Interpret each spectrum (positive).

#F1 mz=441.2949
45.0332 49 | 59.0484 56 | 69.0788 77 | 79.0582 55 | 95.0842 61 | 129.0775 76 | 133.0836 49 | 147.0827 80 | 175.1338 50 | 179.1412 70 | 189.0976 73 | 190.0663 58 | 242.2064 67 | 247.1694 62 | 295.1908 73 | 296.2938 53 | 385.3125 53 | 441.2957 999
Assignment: Ion formula probably C26H42NaO4+. A better scan would help confirm this. RT = 27.0 min

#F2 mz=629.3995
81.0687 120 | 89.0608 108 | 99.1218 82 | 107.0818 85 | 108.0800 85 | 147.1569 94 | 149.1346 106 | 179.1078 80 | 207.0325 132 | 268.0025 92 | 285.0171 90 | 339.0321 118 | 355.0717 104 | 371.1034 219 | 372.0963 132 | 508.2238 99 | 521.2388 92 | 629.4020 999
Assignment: Small ions: 108.0800 C7H10N+. RT = 27.0 min

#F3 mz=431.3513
57.0704 350 <C4H9+> | 71.0852 118 <C5H11+> | 81.0696 173 <C6H9+> | 93.0701 111 <C7H9+> | 137.0585 329 <C8H9O2+> | 137.0980 127 | 151.0735 289 | 163.1103 135 | 164.0835 103 <C10H12O2+•> | 165.0554 216 <C9H9O3+> | 165.0909 999 <C10H13O2+> | 166.0953 144 | 167.0703 610 <C9H11O3+> | 168.0744 114 | 177.0898 137 <C11H13O2+> | 207.1010 103 <C12H15O3+> | 429.3708 262 | 431.3498 509 <C28H47O3+ precursor>
Assignment: Ion formula probably C28H47O3+. Confidence 0.78. RT = 27.0 min.
Possible structures for C28H46O3 [M+H]+ (probability): CC(=CCC1=C(O)C(C)=C(C)C(=O)C1=O)CCCC(C)CCCC(C)CCCC(C)C, p=0.09 | CC1=C(C)C2=C(CCC(C)(CCCC(C)CCCC(C)CCCC(C)C)O2)C(=O)C1=O, p=0.07 | COC1=C(CC=C(C)CCCC(C)CCCC(C)CCCC(C)C)C(=O)C(C)=CC1=O, p=0.04 | Cc1c(O)cc2c(c1C)OC(C)(CCCC(C)CCCC(C)CCCC(C)C)CC2=O, p=0.03 | not listed, p=0.77

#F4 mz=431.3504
57.0700 198 <C4H9+> | 69.0697 128 <C5H9+> | 71.0840 153 | 81.0702 179 <C6H9+> | 109.0656 95 <C7H9O+> | 137.0608 115 | 137.0949 101 <C9H13O+> | 151.0748 393 <C9H11O2+> | 163.1099 130 | 165.0551 142 <C9H9O3+> | 165.0904 793 <C10H13O2+> | 166.0922 124 | 167.0699 999 <C9H11O3+> | 168.0706 96 | 179.0688 107 <C10H11O3+> | 191.1063 104 <C12H15O2+> | 429.3722 266 | 431.3507 593 <C28H47O3+ precursor>
Assignment: Ion formula C28H47O3+; adduct and structure open. A better scan would help confirm this. Confidence 0.93. RT = 27.0 min

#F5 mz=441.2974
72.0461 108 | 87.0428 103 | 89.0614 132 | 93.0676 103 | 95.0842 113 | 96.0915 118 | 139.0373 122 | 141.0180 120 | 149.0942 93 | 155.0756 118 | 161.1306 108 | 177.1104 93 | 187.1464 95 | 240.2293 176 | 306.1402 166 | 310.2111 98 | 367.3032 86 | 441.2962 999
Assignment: Ion formula probably C26H42NaO4+. A better scan would help confirm this. RT = 27.0 min

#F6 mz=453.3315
55.0540 91 <C4H7+> | 57.0689 52 <C4H9+> | 77.0366 74 | 87.0424 124 | 89.0605 81 | 95.0837 84 | 107.0837 53 | 131.0838 53 | 133.0845 112 | 160.0778 50 | 177.1140 52 | 187.0361 999 <C9H8NaO3+> | 195.1234 58 | 226.1899 58 | 239.1480 199 | 287.2539 60 | 360.1769 55 | 453.3328 547 <C28H46NaO3+ precursor>
Assignment: Ion formula probably C28H46NaO3+. This ion alone may not settle the call. Confidence 0.76. RT = 27.1 min

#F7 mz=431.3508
57.0694 266 <C4H9+> | 71.0854 247 <C5H11+> | 83.0860 169 <C6H11+> | 85.1031 91 | 95.0846 133 <C7H11+> | 109.0637 89 <C7H9O+> | 123.0796 121 <C8H11O+> | 137.0596 300 <C8H9O2+> | 151.0754 287 <C9H11O2+> | 165.0535 139 <C9H9O3+> | 165.0902 639 <C10H13O2+> | 167.0696 999 <C9H11O3+> | 179.0699 115 <C10H11O3+> | 181.0844 119 <C10H13O3+> | 207.1011 125 <C12H15O3+> | 235.1315 100 <C14H19O3+ (C14H28 lost)> | 429.3686 97 | 431.3527 685 <C28H47O3+ precursor>
Assignment: Ion formula probably C28H47O3+. Confidence 0.78. RT = 27.1 min.
Possible structures for C28H46O3 [M+H]+ (probability): CC(=CCC1=C(O)C(C)=C(C)C(=O)C1=O)CCCC(C)CCCC(C)CCCC(C)C, p=0.09 | CC1=C(C)C2=C(CCC(C)(CCCC(C)CCCC(C)CCCC(C)C)O2)C(=O)C1=O, p=0.07 | COC1=C(CC=C(C)CCCC(C)CCCC(C)CCCC(C)C)C(=O)C(C)=CC1=O, p=0.04 | Cc1c(O)cc2c(c1C)OC(C)(CCCC(C)CCCC(C)CCCC(C)C)CC2=O, p=0.03 | not listed, p=0.77

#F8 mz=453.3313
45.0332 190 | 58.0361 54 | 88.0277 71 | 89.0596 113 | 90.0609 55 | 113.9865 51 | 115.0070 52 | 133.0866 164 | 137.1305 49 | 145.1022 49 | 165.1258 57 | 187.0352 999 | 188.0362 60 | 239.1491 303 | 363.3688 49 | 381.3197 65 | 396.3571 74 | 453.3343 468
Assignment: Small ions: 133.0866 C6H13O3+, 89.0596 C4H9O2+, 45.0332 C2H5O+. Often a marker: 133.0866 (polyethylene glycol unit); isomers are possible. RT = 27.1 min

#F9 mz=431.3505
57.0703 266 <C4H9+> | 71.0853 252 <C5H11+> | 85.1015 102 <C6H13+> | 95.0859 71 <C7H11+> | 123.0784 64 | 137.0590 334 <C8H9O2+> | 149.0593 73 <C9H9O2+> | 151.0756 294 <C9H11O2+> | 161.0605 81 <C10H9O2+> | 165.0543 137 <C9H9O3+> | 165.0904 315 <C10H13O2+> | 167.0700 999 <C9H11O3+> | 189.0910 104 <C12H13O2+> | 193.0852 114 <C11H13O3+> | 203.1052 97 <C13H15O2+> | 207.1015 212 <C12H15O3+> | 221.1156 91 <C13H17O3+> | 431.3506 688 <C28H47O3+ precursor>
Assignment: Ion formula probably C28H47O3+. Confidence 0.78. RT = 27.1 min.
Possible structures for C28H46O3 [M+H]+ (probability): CC(=CCC1=C(O)C(C)=C(C)C(=O)C1=O)CCCC(C)CCCC(C)CCCC(C)C, p=0.09 | CC1=C(C)C2=C(CCC(C)(CCCC(C)CCCC(C)CCCC(C)C)O2)C(=O)C1=O, p=0.07 | COC1=C(CC=C(C)CCCC(C)CCCC(C)CCCC(C)C)C(=O)C(C)=CC1=O, p=0.04 | Cc1c(O)cc2c(c1C)OC(C)(CCCC(C)CCCC(C)CCCC(C)C)CC2=O, p=0.03 | not listed, p=0.77

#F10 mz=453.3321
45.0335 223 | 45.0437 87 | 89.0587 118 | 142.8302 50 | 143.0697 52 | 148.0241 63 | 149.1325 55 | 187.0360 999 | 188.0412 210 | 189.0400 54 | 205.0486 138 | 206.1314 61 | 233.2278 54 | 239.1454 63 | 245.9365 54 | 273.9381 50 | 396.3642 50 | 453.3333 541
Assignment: Small ions: 149.1325 C11H17+, 89.0587 C4H9O2+, 45.0335 C2H5O+. RT = 27.1 min

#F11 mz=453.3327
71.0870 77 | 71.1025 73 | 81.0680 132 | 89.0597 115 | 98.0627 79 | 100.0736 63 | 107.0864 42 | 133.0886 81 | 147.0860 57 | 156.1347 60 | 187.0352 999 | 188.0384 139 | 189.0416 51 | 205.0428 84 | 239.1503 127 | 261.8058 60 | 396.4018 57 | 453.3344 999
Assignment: Ion formula probably C30H45O3+. A better scan would help confirm this. Much of the strong signal is not assigned to this ion. RT = 27.2 min

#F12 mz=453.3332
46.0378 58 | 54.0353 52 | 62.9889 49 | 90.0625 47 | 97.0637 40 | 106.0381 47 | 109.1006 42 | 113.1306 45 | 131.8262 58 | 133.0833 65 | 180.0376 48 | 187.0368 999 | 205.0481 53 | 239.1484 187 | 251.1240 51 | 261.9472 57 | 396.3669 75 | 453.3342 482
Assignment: Ion formula probably C30H45O3+. A better scan would help confirm this. Much of the strong signal is not assigned to this ion. RT = 27.2 min

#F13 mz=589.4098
85.0984 72 | 95.0843 88 <C7H11+> | 108.0875 67 | 119.0862 64 <C9H11+> | 137.0595 70 <C8H9O2+> | 145.0291 128 <C9H5O2+> | 149.0706 67 | 153.1656 67 | 158.0618 113 | 177.0548 999 <C10H9O3+> | 178.0570 100 | 199.1290 65 | 253.1655 88 <C11H25O6+> | 281.1020 75 <C14H17O6+> | 313.2733 116 <C19H37O3+> | 479.7284 69 | 543.3464 65 | 589.4094 156 <C35H57O7+ precursor>
Assignment: Ion formula probably C35H57O7+. A better scan would help confirm this. Confidence 0.77. RT = 27.2 min.
Possible structures for C35H56O7 [M+H]+ (probability): COc1cc(C=CC(=O)OCC2COC(=O)CCCCCCCCCCCCCCCCCCCCCO2)ccc1O, p=0.29 | not listed, p=0.71

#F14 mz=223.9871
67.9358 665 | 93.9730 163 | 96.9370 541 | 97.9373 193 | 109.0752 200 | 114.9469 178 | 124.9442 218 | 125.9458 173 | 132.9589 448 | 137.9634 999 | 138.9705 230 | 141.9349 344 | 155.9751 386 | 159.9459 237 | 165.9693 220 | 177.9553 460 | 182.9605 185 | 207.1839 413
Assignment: Reads as inorganic or metal-containing ion. A better scan would help confirm this. Confidence 0.78. RT = 27.2 min

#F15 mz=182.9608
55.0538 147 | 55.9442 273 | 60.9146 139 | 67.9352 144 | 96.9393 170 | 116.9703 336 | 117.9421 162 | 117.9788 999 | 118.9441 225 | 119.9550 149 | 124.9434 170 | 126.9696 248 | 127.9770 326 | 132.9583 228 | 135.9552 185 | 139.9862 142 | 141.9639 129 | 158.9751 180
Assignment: Reads as inorganic or metal-containing ion. A better scan would help confirm this. Confidence 0.78. RT = 27.2 min

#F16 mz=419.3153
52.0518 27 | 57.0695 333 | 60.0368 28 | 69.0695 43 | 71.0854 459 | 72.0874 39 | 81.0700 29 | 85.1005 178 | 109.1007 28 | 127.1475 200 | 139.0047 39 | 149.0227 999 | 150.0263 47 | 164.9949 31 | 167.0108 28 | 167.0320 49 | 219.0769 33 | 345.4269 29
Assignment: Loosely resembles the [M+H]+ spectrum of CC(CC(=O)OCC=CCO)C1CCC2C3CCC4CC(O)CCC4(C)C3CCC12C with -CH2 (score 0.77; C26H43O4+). Ranked ion formulas (unconfirmed): C26H43O4+ (score 0.29, explains 63%). Small ions: 127.1475 C9H19+, 85.1005 C6H13+, 71.0854 C5H11+, 57.0695 C4H9+. RT = 27.2 min

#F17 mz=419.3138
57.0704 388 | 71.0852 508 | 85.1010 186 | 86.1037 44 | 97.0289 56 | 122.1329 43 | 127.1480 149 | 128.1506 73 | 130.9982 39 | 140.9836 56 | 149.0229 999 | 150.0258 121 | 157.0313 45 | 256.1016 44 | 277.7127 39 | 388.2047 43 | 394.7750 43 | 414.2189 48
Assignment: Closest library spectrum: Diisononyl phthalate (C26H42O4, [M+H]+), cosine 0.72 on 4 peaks; too weak to name it. Ranked ion formulas (unconfirmed): C26H43O4+ (score 0.66, explains 52%). Top candidate: [M+H]+ of C26H42O4. Under C26H43O4+: fragments: 149.0229 C8H5O3+, 127.1480 C9H19+, 97.0289 C5H5O2+, 85.1010 C6H13+, 71.0852 C5H11+, 57.0704 C4H9+. RT = 27.2 min

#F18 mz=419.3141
57.0696 500 <C4H9+> | 58.0726 67 | 71.0851 639 <C5H11+> | 72.0892 92 | 85.0301 86 | 85.1013 321 <C6H13+> | 95.9501 55 | 109.1023 73 | 121.0284 72 <C7H5O2+> | 121.1003 59 <C9H13+> | 127.1478 252 <C9H19+> | 145.0496 56 <C6H9O4+> | 149.0232 999 <C8H5O3+> | 149.0494 69 | 227.0527 65 | 265.2484 70 | 370.7722 61 | 388.1911 59
Assignment: C26H43O4+; most likely C26H42O4 as [M+H]+. No structure assigned. Class: Benzene and substituted derivatives. Confidence 0.90. RT = 27.3 min.
Possible structures for C26H42O4 [M+H]+ (probability): Diisononyl phthalate, CC(C)CCCCCCOC(=O)c1ccccc1C(=O)OCCCCCCC(C)C, p=0.26 | bis(4,5-dimethylheptyl) benzene-1,2-dicarboxylate, CCC(C)C(C)CCCOC(=O)c1ccccc1C(=O)OCCCC(C)C(C)CC, p=0.07 | Bis(3,5,5-trimethylhexyl) phthalate, CC(CCOC(=O)c1ccccc1C(=O)OCCC(C)CC(C)(C)C)CC(C)(C)C, p=0.07 | bis(2,6-dimethylheptyl) benzene-1,2-dicarboxylate, CC(C)CCCC(C)COC(=O)c1ccccc1C(=O)OCC(C)CCCC(C)C, p=0.05 | bis(4,5,5-trimethylhexyl) benzene-1,2-dicarboxylate, CC(CCCOC(=O)c1ccccc1C(=O)OCCCC(C)C(C)(C)C)C(C)(C)C, p=0.05 | not listed, p=0.50

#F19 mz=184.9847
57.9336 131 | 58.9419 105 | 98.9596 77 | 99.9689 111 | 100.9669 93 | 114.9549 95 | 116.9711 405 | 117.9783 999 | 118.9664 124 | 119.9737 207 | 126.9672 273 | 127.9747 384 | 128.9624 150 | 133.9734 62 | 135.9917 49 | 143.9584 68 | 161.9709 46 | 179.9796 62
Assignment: Reads as inorganic or metal-containing ion. Confidence 0.80. RT = 27.3 min

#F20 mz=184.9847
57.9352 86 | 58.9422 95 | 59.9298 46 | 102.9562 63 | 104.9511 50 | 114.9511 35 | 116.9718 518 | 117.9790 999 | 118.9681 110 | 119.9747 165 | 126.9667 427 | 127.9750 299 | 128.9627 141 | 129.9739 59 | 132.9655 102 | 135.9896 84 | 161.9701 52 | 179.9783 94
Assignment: Reads as inorganic or metal-containing ion. Confidence 0.80. RT = 27.3 min

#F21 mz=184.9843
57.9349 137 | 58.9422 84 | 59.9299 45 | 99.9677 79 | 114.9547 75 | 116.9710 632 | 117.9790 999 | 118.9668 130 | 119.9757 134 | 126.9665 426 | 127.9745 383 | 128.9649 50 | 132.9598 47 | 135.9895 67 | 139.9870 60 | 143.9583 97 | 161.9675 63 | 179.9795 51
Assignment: Reads as inorganic or metal-containing ion. Confidence 0.80. RT = 27.3 min

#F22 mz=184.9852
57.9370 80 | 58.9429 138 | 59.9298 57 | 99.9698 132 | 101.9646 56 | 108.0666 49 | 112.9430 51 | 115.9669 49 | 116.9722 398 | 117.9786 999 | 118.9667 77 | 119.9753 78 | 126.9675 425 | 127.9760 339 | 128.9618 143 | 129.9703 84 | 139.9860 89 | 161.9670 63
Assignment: Reads as inorganic or metal-containing ion. Confidence 0.80. RT = 27.3 min

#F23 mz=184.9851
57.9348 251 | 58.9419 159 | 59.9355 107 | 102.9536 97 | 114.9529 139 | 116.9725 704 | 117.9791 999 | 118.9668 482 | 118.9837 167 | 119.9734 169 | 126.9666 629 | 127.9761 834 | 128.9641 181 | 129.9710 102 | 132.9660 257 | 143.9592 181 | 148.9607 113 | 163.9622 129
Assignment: Reads as inorganic or metal-containing ion. Confidence 0.80. RT = 27.3 min

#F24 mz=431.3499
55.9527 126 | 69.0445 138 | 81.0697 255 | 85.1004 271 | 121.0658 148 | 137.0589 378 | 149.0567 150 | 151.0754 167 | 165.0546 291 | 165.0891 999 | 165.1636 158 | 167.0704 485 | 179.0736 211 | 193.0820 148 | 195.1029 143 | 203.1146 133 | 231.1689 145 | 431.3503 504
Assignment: Ion formula probably C28H47O3+. RT = 27.3 min

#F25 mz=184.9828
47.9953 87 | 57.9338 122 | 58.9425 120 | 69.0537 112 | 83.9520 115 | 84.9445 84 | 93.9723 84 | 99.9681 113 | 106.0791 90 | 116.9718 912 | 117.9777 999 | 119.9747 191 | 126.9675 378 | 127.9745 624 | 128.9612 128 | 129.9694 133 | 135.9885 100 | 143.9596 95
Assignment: Reads as inorganic or metal-containing ion. Confidence 0.80. RT = 27.3 min

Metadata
Organism: Nepenthes x ventrata
MS platform: Bruker Daltonics maXis series
Method: concentrated injection, positive mode
Time: 72 h
Extract: polar (methanol buffer)
Material: pitcher tissue
Treatment: untreated (no prey)
Data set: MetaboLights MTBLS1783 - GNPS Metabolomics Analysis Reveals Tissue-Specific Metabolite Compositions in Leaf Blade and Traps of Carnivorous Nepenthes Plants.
